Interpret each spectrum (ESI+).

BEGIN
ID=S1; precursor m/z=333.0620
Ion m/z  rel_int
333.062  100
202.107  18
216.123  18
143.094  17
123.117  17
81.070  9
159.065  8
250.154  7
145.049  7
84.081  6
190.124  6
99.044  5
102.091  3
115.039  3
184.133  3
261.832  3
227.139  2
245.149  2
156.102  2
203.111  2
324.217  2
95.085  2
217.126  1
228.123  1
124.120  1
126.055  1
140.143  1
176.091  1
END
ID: Composition C12H14N4NaO4S+; not identified further. Another ion of the same compound would help confirm this. Elutes at 173 s.

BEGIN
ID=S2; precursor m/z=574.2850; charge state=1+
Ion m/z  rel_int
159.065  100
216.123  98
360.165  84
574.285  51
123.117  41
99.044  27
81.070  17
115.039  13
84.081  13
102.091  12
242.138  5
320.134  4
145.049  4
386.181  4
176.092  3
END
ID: Best ion formula, uncertain: C27H44NO12+. Confidence 0.78. Elutes at 174 s.
Peaks: 81.070 C6H9+ | 84.081 C5H10N+ | 99.044 C5H7O2+ | 102.091 C5H12NO+ | 115.039 C5H7O3+ | 123.117 C9H15+ | 145.049 C6H9O4+ | 159.065 C7H11O4+ | 216.123 C10H18NO4+ | 242.138 C12H20NO4+ | 320.134 C13H22NO8+ | 360.165 C16H26NO8+ | 386.181 C18H28NO8+ | 574.285 C27H44NO12+ (precursor)

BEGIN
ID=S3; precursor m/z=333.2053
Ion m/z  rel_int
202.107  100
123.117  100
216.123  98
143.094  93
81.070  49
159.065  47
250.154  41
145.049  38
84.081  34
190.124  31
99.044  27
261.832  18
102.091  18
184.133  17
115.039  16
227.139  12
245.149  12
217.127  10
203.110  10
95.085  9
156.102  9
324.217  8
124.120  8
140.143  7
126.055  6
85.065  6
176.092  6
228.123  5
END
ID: By mass alone: 156.102 C8H14NO2+, 140.143 C9H18N+, 126.055 C6H8NO2+, 123.117 C9H15+, 115.039 C5H7O3+, 102.091 C5H12NO+, 99.044 C5H7O2+, 95.085 C7H11+, 85.065 C5H9O+, 84.081 C5H10N+, 81.070 C6H9+. Elutes at 174 s.

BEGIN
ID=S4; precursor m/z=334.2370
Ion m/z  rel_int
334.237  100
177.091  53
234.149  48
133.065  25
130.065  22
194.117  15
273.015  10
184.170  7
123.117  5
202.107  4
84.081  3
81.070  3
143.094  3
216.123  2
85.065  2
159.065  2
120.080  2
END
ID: Ion C20H32NO3+, likely [M+H]+ of C20H31NO3; structure open. Confidence 0.87. Elutes at 175 s.
Peaks: 81.070 C6H9+ | 84.081 C5H10N+ | 85.065 C5H9O+ | 123.117 C9H15+ | 130.065 C9H8N+ | 133.065 C9H9O+ | 177.091 C11H13O2+ | 184.170 C11H22NO+ | 194.117 C11H16NO2+ | 234.149 C14H20NO2+ | 334.237 C20H32NO3+ (precursor)

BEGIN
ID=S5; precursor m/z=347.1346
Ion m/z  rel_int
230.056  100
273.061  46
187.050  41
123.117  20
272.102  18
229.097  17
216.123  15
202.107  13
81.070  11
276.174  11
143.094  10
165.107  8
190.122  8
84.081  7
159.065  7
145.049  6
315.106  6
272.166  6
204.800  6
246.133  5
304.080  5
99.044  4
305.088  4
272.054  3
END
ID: Ion C16H19N4O5+, likely [M+H]+ of C16H18N4O5; structure open. Confidence 0.82. Elutes at 179 s.
Peaks: 81.070 C6H9+ | 84.081 C5H10N+ | 99.044 C5H7O2+ | 123.117 C9H15+ | 145.049 C6H9O4+ | 159.065 C7H11O4+ | 187.050 C10H7N2O2+ | 190.122 C12H16NO+ | 229.097 C13H13N2O2+ | 230.056 C11H8N3O3+ | 272.102 C14H14N3O3+ (C2H5NO2 lost) | 273.061 C12H9N4O4+ (C4H10O lost)

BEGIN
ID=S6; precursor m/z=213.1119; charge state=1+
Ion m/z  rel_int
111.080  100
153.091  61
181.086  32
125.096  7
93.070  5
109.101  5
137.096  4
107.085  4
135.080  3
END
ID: Ion C11H17O4+, likely [M+H]+ of C11H16O4; structure open. Confidence 0.87. Elutes at 185 s.
Peaks: 93.070 C7H9+ | 109.101 C8H13+ | 111.080 C7H11O+ | 125.096 C8H13O+ (C3H4O3 lost) | 137.096 C9H13O+ (C2H4O3 lost) | 153.091 C9H13O2+ (C2H4O2 lost) | 181.086 C10H13O3+ (CH4O lost)

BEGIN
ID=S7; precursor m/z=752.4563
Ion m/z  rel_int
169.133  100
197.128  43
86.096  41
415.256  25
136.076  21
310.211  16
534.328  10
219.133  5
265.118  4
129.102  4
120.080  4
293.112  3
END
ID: By mass alone: 169.133 C9H17N2O+, 136.076 C8H10NO+, 86.096 C5H12N+. Elutes at 186 s.

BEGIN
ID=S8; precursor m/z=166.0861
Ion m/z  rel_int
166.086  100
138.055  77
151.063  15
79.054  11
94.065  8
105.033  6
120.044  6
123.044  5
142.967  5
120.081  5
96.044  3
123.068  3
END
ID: [M+H]+ of C9H11NO2; best candidate, uncertain: benzocaine, CCOC(=O)c1ccc(N)cc1. Confidence 0.65. Elutes at 187 s.
Ranked candidates for C9H11NO2 [M+H]+: benzocaine, CCOC(=O)c1ccc(N)cc1, p=65% | Ethyl 3-aminobenzoate, CCOC(=O)c1cccc(N)c1, p=10% | other, p=25%
Peaks: 79.054 C6H7+ (C3H5NO2 lost) | 94.065 C6H8N+ (C3H4O2 lost) | 105.033 C7H5O+ (C2H7NO lost) | 120.044 C7H6NO+ (C2H6O lost) | 120.081 C8H10N+ (CH2O2 lost) | 123.044 C7H7O2+ (C2H5N lost) | 138.055 C7H8NO2+ (C2H4 lost) | 151.063 C8H9NO2+• | 166.086 C9H12NO2+ (precursor)

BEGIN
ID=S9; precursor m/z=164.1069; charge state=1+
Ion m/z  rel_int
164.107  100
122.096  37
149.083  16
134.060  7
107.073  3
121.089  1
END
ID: Likely 1-[4-(dimethylamino)phenyl]ethanone, CC(=O)c1ccc(N(C)C)cc1 (C10H13NO, [M+H]+). Class: Organooxygen compounds. Confidence 0.72. Elutes at 191 s.
Ranked candidates for C10H13NO [M+H]+: 1-[4-(dimethylamino)phenyl]ethanone, CC(=O)c1ccc(N(C)C)cc1, p=72% | 1-[3-(dimethylamino)phenyl]ethanone, CC(=O)c1cccc(N(C)C)c1, p=6% | other, p=22%
Peaks: 122.096 C8H12N+ (C2H2O lost) | 134.060 C8H8NO+ (C2H6 lost) | 149.083 C9H11NO+• | 164.107 C10H14NO+ (precursor)

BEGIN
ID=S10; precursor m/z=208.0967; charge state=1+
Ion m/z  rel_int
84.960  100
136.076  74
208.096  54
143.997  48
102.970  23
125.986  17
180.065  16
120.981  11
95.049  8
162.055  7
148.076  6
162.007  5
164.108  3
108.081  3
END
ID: Ion C11H14NO3+, likely [M+H]+ of C11H13NO3; structure open. Some main peaks are unassigned, so the spectrum may be mixed. Elutes at 191 s.

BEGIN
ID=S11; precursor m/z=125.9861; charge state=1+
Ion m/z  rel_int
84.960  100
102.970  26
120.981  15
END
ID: Likely calcium adduct ion: CaC3H4NO2+. Confidence 0.65. Elutes at 192 s.

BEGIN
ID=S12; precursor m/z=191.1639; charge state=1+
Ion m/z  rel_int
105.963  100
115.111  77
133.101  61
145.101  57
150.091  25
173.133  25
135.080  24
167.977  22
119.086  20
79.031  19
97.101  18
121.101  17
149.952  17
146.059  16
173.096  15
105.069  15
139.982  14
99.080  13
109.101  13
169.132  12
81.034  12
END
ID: No annotation. Elutes at 196 s.

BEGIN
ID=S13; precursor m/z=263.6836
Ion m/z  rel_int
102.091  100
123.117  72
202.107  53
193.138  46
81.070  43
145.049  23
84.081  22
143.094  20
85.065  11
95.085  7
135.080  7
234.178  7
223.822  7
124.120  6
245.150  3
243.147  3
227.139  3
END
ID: No annotation. Elutes at 202 s.

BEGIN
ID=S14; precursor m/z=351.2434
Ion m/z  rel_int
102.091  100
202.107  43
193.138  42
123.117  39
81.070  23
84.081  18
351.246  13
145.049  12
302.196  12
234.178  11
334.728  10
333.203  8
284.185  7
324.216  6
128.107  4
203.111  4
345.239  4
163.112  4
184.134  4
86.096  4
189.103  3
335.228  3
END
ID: By mass alone: 123.117 C9H15+, 102.091 C5H12NO+, 84.081 C5H10N+, 81.070 C6H9+. Elutes at 209 s.

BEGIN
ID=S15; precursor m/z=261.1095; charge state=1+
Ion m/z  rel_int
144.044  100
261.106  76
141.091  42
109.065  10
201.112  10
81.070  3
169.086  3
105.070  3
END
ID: By mass alone: 141.091 C8H13O2+, 109.065 C7H9O+. Elutes at 211 s.

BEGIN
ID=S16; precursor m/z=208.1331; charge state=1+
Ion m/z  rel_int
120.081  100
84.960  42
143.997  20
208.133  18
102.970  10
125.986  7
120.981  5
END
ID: Best ion formula, uncertain: C12H18NO2+. Confidence 0.81. Elutes at 211 s.
Peaks: 120.081 C8H10N+ (C4H8O2 lost) | 208.133 C12H18NO2+ (precursor)

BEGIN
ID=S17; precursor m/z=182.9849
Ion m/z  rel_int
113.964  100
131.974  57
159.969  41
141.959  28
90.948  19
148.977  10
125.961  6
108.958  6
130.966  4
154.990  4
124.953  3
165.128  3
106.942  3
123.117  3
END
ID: Reads as inorganic or metal-containing ion. Confidence 0.80. Elutes at 214 s.

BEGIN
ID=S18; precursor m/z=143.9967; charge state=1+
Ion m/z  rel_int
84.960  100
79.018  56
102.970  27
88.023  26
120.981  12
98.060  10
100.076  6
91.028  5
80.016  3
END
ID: Likely calcium adduct ion: CaC3H6NO3+. Confidence 0.58. Elutes at 215 s.

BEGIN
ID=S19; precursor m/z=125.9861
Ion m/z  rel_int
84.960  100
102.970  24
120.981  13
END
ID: Likely calcium adduct ion: CaC3H4NO2+. Confidence 0.65. Elutes at 215 s.

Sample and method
Sample origin: Homo sapiens
MS platform: Q Exactive
Preparation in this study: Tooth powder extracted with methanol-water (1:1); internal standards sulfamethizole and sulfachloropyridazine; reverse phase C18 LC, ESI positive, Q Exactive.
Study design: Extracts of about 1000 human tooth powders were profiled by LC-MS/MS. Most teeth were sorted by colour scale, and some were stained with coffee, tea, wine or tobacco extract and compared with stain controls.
Material: tooth powder
Method: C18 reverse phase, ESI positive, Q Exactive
Clinical group: no disease reported
Extract: methanol-water (1:1)
Data set: phase2 1000 teeth
Repository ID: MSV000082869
